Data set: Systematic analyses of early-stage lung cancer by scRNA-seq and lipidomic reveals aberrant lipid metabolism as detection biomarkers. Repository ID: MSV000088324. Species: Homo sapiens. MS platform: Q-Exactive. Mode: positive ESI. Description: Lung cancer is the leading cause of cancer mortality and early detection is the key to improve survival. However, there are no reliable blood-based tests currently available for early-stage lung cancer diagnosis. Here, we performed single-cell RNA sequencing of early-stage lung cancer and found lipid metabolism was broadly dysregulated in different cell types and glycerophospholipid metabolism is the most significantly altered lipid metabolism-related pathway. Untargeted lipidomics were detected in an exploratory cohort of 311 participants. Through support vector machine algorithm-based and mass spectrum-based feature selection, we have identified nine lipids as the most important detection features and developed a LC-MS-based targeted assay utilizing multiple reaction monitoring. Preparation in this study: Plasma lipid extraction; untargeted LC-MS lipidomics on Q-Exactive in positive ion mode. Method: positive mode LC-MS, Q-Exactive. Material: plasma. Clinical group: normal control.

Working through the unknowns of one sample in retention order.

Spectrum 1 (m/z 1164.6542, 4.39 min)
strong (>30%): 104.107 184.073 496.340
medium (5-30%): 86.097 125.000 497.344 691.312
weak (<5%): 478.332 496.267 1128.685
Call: Low-mass fragments fit 104.107 C5H14NO+, 86.097 C5H12N+. Often a marker: 104.107 (choline); isomers are possible.

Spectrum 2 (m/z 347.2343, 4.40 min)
strong (>30%): 67.055 [C5H7+] 81.071 [C6H9+] 95.086 [C7H11+] 109.102 [C8H13+] 279.232 [C18H31O2+]
medium (5-30%): 69.071 [C5H9+] 93.071 [C7H9+] 107.086 [C8H11+] 121.101 [C9H13+] 123.117 [C9H15+]
Call: Likely formula C19H35ClO3 ([M+H]+, ion C19H36ClO3+). This ion alone may not settle the call.

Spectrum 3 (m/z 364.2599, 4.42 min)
strong (>30%): 67.055 [C5H7+] 81.071 [C6H9+] 95.086 [C7H11+] 109.102 [C8H13+] 279.232
medium (5-30%): 93.071 [C7H9+] 107.086 [C8H11+] 123.117 [C9H15+] 293.247 347.234 [C19H36ClO3+]
Call: Likely formula C19H35ClO3 ([M+NH4]+, ion C19H39ClNO3+). This ion alone may not settle the call.

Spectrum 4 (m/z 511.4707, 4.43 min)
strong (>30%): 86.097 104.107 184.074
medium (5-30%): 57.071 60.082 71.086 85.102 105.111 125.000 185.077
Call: Low-mass fragments fit 104.107 C5H14NO+, 86.097 C5H12N+, 85.102 C6H13+, 71.086 C5H11+, 60.082 C3H10N+, 57.071 C4H9+. Often a marker: 104.107 (choline); isomers are possible.

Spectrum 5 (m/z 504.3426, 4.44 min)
strong (>30%): 86.097 [C5H12N+] 504.345 [C24H52NNaO6P+ precursor]
medium (5-30%): 59.061 91.930 104.107 [C5H14NO+] 125.000 163.016 300.246 445.270 [C21H43NaO6P+] 472.259
Call: A weak lead: LPC O-16:0, C24H52NO6P, [M+Na]+.

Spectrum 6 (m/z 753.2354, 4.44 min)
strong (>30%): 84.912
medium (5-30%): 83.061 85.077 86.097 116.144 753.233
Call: Low-mass fragments fit 116.144 C7H18N+, 86.097 C5H12N+, 85.077 C4H9N2+, 83.061 C4H7N2+.

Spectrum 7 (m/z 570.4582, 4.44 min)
strong (>30%): 59.061 89.060 [C4H9O2+] 133.086 [C6H13O3+] 371.227 [C16H35O9+]
medium (5-30%): 73.029 [C3H5O2+] 74.097 88.113 91.931 177.113 [C8H17O4+] 570.453
Call: Best ion formula, uncertain: C29H64NO9+.

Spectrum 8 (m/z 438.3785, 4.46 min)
strong (>30%): 88.113 89.060 102.128 133.086 239.149 [C10H23O6+]
medium (5-30%): 59.061 177.112 240.152 421.353 [C23H49O6+]
weak (<5%): 151.097 [C6H15O4+]
Call: Best ion formula, uncertain: C23H52NO6+. Class: Organooxygen compounds.

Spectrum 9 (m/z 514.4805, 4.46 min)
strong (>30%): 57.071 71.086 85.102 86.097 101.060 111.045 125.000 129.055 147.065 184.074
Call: Tentative formulas, best first: C31H64NO4+ 0.73. If C31H64NO4+: peaks explained: 147.065 C6H11O4+, 129.055 C6H9O3+, 111.045 C6H7O2+, 101.060 C5H9O2+, 85.102 C6H13+, 71.086 C5H11+, 57.071 C4H9+.

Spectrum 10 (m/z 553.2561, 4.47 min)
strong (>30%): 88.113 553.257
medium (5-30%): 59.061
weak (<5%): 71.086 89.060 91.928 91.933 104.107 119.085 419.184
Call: Low-mass fragments fit 119.085 C9H11+, 104.107 C5H14NO+, 89.060 C4H9O2+, 88.113 C5H14N+, 71.086 C5H11+, 59.061 C2H7N2+.

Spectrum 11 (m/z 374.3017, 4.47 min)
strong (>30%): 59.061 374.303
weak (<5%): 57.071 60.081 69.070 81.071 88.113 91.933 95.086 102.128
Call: Low-mass fragments fit 95.086 C7H11+, 81.071 C6H9+, 59.061 C2H7N2+, 57.071 C4H9+. Tentative formulas, best first: C19H40N3O4+ 0.11.

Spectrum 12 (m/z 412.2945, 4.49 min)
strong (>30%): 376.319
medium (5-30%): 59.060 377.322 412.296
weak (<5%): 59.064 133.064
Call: Precursor loses HCl to 376.319. Low-mass fragments fit 59.060 C2H7N2+.

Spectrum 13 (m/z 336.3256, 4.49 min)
strong (>30%): 59.061 69.071 [C5H9+] 81.071 [C6H9+] 95.086 [C7H11+] 319.300 [C22H39O+] 336.327 [C22H42NO+ precursor]
medium (5-30%): 67.055 [C5H7+] 83.086 [C6H11+] 97.101 [C7H13+] 103.076
Call: Composition C22H42NO+; not identified further. A better scan would help confirm this.

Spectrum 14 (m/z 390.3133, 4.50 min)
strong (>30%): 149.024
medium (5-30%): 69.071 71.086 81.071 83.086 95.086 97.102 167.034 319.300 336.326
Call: Low-mass fragments fit 97.102 C7H13+, 95.086 C7H11+, 83.086 C6H11+, 81.071 C6H9+, 71.086 C5H11+, 69.071 C5H9+. Tentative formulas, best first: C21H45NO3P+ 0.45.

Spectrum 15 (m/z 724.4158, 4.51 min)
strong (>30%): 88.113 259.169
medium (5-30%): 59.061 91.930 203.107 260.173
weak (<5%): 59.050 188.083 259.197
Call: Low-mass fragments fit 88.113 C5H14N+, 59.061 C2H7N2+.

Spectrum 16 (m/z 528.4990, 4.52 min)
strong (>30%): 57.071 [C4H9+] 59.061 71.086 [C5H11+]
medium (5-30%): 85.102 [C6H13+] 101.060 [C5H9O2+] 111.044 [C6H7O2+] 129.055 [C6H9O3+] 147.065 [C6H11O4+] 311.258 511.473 [C32H63O4+]
Call: Likely formula C32H62O4 ([M+NH4]+, ion C32H66NO4+). Class: Fatty Acyls.
Chance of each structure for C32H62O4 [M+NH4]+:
- bis(11-methyldodecyl) hexanedioate, CC(C)CCCCCCCCCCOC(=O)CCCCC(=O)OCCCCCCCCCCC(C)C, p=0.16
- ditridecyl hexanedioate, CCCCCCCCCCCCCOC(=O)CCCCC(=O)OCCCCCCCCCCCCC, p=0.12
- something else, p=0.72

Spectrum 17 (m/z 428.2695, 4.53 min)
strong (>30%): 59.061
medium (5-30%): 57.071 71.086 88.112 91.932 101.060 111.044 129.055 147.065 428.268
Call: Low-mass fragments fit 88.112 C5H14N+, 71.086 C5H11+, 59.061 C2H7N2+, 57.071 C4H9+.

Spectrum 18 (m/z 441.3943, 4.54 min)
strong (>30%): 59.061 71.086 [C5H11+] 88.113
medium (5-30%): 57.071 [C4H9+] 85.102 [C6H13+] 101.060 [C5H9O2+] 111.044 [C6H7O2+] 129.055 [C6H9O3+] 147.065 [C6H11O4+] 263.237
Call: Likely formula C27H52O4 ([M+H]+, ion C27H53O4+). Class: Fatty Acyls.

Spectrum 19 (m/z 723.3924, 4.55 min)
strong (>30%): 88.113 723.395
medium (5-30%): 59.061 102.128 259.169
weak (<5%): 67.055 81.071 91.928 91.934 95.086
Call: Low-mass fragments fit 102.128 C6H16N+, 95.086 C7H11+, 88.113 C5H14N+, 81.071 C6H9+, 67.055 C5H7+, 59.061 C2H7N2+.

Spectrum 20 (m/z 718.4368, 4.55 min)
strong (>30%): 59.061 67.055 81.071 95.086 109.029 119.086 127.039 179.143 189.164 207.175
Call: Low-mass fragments fit 119.086 C9H11+, 95.086 C7H11+, 81.071 C6H9+, 67.055 C5H7+, 59.061 C2H7N2+.

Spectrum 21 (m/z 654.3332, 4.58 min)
strong (>30%): 59.061 116.144 337.024 [C11H15O8P2+] 581.244 [C29H43O8P2+] 637.306 [C33H51O8P2+]
medium (5-30%): 57.071 [C4H9+] 91.933 95.086 [C7H11+] 525.182 [C25H35O8P2+] 638.308
Call: Best ion formula, uncertain: C33H54NO8P2+. A better scan would help confirm this.

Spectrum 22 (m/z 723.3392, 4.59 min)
strong (>30%): 723.339 [C35H58NaO10P2+ precursor]
medium (5-30%): 189.031
weak (<5%): 83.050 [C5H7O+] 88.113 241.063 245.094 323.139 393.179 401.208 423.193
Call: Likely formula C35H58O10P2 ([M+Na]+, ion C35H58NaO10P2+). This ion alone may not settle the call.

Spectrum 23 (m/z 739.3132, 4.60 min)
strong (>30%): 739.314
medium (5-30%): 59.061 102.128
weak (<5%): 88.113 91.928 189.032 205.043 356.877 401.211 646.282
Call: Best ion formula, uncertain: C35H58KO10P2+. This ion alone may not settle the call.

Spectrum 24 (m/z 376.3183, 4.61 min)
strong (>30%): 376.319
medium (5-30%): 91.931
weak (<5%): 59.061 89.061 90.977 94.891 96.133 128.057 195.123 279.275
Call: Low-mass fragments fit 89.061 C4H9O2+, 59.061 C2H7N2+. Often a marker: 89.061 (polyethylene glycol unit); isomers are possible.

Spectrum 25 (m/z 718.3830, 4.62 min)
strong (>30%): 189.031 [C7H10O4P+] 241.062 [C11H14O4P+] 245.094 [C11H18O4P+] 401.209 [C20H34O6P+] 701.358 [C35H59O10P2+]
medium (5-30%): 57.071 [C4H9+] 71.050 [C4H7O+] 83.050 [C5H7O+] 402.213 702.361
Call: Likely formula C35H58O10P2 ([M+NH4]+, ion C35H62NO10P2+).
Chance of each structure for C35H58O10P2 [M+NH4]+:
- COP(=O)(OCC(CO)(CO)COP(=O)(OC)Oc1ccc(C(C)(C)C)cc1C(C)(C)C)Oc1ccc(C(C)(C)C)cc1C(C)(C)C (in silico), p=0.13
- something else, p=0.87

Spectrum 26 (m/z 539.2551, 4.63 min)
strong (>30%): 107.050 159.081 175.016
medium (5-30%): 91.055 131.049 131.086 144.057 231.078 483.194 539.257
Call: Low-mass fragments fit 131.086 C10H11+, 91.055 C7H7+.

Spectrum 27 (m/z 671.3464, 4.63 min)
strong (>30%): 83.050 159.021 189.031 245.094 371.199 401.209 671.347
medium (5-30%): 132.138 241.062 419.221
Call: Low-mass fragments fit 132.138 C7H18NO+. Tentative formulas, best first: C41H48N2NaO5+ 0.17.

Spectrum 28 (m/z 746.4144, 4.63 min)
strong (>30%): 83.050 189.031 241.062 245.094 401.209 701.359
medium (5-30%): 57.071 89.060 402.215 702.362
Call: Precursor loses C2H7N to 701.359. Low-mass fragments fit 89.060 C4H9O2+, 57.071 C4H9+.

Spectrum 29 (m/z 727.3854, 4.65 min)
strong (>30%): 59.061 [C2H7N2+]
medium (5-30%): 727.377
weak (<5%): 83.050 88.113 [C5H14N+] 91.933 189.032
Call: Best ion formula, uncertain: C36H61N2O9P2+. This ion alone may not settle the call.

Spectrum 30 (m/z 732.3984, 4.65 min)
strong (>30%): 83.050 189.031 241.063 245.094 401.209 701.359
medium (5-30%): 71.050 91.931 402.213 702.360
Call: Precursor loses CH5N to 701.359.

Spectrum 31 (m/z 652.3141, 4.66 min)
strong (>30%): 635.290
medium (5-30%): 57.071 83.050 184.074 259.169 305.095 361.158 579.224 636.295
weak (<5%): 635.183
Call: Precursor loses NH3 to 635.290. Low-mass fragments fit 57.071 C4H9+. Tentative formulas, best first: C40H43N3NaO4+ 0.15.

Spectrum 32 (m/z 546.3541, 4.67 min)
strong (>30%): 146.982 [C2H5NaO4P+] 229.061 [C8H15NaO4P+] 261.087 [C9H19NaO5P+] 546.353 [C26H54NNaO7P+ precursor]
medium (5-30%): 71.086 [C5H11+] 86.097 [C5H12N+] 104.108 [C5H14NO+] 185.071 341.305 [C21H41O3+] 487.280 [C23H45NaO7P+]
Call: Likely the lipid LPC 18:0 (C26H54NO7P, [M+Na]+).

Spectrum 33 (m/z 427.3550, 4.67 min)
strong (>30%): 69.071 [C5H9+] 71.086 [C5H11+] 165.091 [C10H13O2+]
medium (5-30%): 57.071 [C4H9+] 85.029 [C4H5O2+] 101.060 [C5H9O2+] 111.044 [C6H7O2+] 129.055 147.065 427.358 [C29H47O2+ precursor]
Call: Likely formula C29H46O2 ([M+H]+, ion C29H47O2+). Class: Prenol lipids. A better scan would help confirm this.
Chance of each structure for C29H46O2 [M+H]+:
- CC(C)=CCCC(C)=CCCC(C)CCCC1(C)CCc2c(C)c(O)c(C)c(C)c2O1, p=0.40
- something else, p=0.60

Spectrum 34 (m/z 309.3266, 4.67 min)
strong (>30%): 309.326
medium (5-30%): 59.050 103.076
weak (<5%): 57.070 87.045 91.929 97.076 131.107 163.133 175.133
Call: Low-mass fragments fit 87.045 C4H7O2+, 59.050 C3H7O+, 57.070 C4H9+.
